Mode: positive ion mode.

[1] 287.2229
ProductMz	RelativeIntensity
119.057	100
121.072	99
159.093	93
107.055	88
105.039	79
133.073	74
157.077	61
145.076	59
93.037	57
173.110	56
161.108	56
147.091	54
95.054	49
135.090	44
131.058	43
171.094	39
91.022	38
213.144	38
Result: Fragments with one fitting formula: 145.076 C9H9N2+. tR 354 s.

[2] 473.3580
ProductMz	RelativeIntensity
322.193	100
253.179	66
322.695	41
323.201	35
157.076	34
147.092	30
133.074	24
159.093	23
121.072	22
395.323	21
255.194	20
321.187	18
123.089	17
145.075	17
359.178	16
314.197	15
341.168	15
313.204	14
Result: Fragments with one fitting formula: 157.076 C10H9N2+. tR 360 s.

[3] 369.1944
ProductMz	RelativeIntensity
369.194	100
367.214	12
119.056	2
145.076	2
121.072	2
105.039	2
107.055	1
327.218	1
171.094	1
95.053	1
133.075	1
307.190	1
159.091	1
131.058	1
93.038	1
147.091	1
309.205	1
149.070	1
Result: Fragments with one fitting formula: 145.076 C9H9N2+. tR 397 s.

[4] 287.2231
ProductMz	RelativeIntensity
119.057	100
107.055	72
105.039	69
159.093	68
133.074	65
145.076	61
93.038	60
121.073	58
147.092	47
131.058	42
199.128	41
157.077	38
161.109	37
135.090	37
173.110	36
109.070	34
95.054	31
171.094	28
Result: Fragments with one fitting formula: 145.076 C9H9N2+. tR 387 s.

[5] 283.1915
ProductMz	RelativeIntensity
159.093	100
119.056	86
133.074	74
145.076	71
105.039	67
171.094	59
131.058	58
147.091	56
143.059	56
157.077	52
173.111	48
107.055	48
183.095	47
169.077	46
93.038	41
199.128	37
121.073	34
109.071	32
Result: Fragments with one fitting formula: 157.077 C10H9N2+, 145.076 C9H9N2+. tR 357 s.

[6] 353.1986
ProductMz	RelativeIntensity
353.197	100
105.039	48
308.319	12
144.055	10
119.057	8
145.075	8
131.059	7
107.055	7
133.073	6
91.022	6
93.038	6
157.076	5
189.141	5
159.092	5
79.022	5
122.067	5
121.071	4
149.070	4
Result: Fragments with one fitting formula: 157.076 C10H9N2+, 144.055 C8H6N3+. tR 387 s.

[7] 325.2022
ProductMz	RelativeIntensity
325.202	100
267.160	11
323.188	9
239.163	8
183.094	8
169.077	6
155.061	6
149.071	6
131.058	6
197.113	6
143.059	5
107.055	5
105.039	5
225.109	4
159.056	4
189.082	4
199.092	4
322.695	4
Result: Fragments with one fitting formula: 155.061 C10H7N2+. tR 347 s.

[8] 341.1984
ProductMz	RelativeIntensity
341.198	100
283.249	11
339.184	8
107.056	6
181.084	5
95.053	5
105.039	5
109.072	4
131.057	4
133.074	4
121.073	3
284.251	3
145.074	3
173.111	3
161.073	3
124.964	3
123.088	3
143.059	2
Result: Not annotated. tR 371 s.

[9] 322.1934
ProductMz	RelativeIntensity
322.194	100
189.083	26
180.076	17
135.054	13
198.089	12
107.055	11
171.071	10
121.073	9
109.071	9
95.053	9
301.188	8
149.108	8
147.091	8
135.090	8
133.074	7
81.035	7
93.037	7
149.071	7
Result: Fragments with one fitting formula: 149.108 C9H13N2+. tR 337 s.

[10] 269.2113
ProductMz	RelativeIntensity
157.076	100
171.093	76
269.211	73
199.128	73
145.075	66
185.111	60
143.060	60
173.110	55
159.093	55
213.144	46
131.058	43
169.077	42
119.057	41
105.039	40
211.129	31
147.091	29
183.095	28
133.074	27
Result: No confident match or formula. tR 358 s.

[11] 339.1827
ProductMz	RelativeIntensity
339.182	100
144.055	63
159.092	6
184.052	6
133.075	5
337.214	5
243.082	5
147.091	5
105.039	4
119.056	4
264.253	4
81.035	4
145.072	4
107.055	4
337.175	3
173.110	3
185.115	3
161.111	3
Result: Candidate ion formulas, none certain: C19H23N4O2+ (score 0.14, explains 42%). Fragments with one fitting formula: 144.055 C8H6N3+. tR 361 s.

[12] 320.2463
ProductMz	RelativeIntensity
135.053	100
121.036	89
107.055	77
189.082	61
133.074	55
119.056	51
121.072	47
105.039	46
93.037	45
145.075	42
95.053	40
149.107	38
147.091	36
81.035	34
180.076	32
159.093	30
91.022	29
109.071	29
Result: Fragments with one fitting formula: 149.107 C9H13N2+. tR 340 s.

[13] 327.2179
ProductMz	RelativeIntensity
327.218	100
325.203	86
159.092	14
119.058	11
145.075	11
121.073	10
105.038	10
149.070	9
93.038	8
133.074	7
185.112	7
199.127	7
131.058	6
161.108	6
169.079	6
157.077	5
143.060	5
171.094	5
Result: Fragments with one fitting formula: 143.060 C9H7N2+. tR 374 s.

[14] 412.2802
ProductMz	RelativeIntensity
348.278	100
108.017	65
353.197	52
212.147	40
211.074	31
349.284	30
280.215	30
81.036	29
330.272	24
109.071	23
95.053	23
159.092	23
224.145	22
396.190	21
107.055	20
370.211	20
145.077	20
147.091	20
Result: No confident match or formula. tR 338 s.

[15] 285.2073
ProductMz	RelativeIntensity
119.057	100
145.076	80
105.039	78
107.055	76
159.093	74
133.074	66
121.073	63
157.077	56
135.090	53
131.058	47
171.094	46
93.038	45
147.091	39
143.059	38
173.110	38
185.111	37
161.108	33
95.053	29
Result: Fragments with one fitting formula: 157.077 C10H9N2+, 145.076 C9H9N2+. tR 376 s.

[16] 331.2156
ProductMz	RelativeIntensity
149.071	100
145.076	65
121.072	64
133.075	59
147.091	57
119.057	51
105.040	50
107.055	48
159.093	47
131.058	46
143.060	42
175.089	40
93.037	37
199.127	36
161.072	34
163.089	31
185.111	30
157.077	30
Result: Fragments with one fitting formula: 145.076 C9H9N2+, 143.060 C9H7N2+. tR 392 s.

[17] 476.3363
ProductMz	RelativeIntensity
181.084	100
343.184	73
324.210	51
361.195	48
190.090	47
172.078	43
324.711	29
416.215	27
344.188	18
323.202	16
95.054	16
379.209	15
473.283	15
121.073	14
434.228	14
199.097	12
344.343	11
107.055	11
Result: Unknown. tR 370 s.

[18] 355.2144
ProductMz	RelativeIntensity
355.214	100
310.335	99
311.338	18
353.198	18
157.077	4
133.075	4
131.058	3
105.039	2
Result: Tentative composition C23H28N2Na+. A better scan would help confirm this. tR 399 s.

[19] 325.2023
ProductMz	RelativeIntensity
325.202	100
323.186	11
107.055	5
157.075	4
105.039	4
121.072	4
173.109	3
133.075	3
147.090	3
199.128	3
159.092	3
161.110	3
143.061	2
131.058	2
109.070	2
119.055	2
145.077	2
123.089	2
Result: Fragments with one fitting formula: 143.061 C9H7N2+. tR 385 s.

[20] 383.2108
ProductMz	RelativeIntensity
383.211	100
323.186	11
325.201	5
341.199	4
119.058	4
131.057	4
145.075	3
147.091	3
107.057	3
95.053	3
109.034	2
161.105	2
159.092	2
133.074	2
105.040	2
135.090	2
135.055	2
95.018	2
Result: Precursor loses C2H2O to 341.199. tR 388 s.

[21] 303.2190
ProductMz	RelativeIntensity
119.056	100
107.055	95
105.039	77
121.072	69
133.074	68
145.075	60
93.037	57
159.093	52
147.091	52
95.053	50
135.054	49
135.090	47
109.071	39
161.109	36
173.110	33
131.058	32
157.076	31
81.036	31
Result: Fragments with one fitting formula: 157.076 C10H9N2+. tR 374 s.

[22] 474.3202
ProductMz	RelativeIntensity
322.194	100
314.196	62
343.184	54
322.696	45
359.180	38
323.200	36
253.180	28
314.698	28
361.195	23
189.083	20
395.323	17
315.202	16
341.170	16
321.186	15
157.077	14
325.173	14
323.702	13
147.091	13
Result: Unassigned. tR 357 s.

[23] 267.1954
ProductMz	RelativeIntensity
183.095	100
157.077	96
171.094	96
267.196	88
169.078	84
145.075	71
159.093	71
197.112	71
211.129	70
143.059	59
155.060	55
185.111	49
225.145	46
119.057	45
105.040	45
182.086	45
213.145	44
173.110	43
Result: Not annotated. tR 340 s.

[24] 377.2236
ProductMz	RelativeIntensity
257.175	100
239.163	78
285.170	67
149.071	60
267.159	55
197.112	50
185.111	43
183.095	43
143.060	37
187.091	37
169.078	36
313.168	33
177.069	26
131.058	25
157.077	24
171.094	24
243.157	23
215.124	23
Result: Unassigned. tR 350 s.

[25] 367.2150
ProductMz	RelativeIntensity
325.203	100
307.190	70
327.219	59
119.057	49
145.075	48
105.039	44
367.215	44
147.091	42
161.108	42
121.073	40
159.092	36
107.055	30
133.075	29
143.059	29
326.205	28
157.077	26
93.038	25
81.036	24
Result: Precursor loses C2H2O to 325.203. Fragments with one fitting formula: 161.108 C10H13N2+. tR 384 s.

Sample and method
Sample origin: Sarcophyton glaucum
Instrument: maXis
Run details: latitude and longitude as deposited: 7.27 N, 134.53 E; material: soft coral crude extract; setting: Short Drop-Off; method: C18 reverse phase, ESI positive, maXis; extract: dichloromethane-methanol (1:1); strain: S. glaucum clade F
Data set: Sarcophyton coral samples from Palau
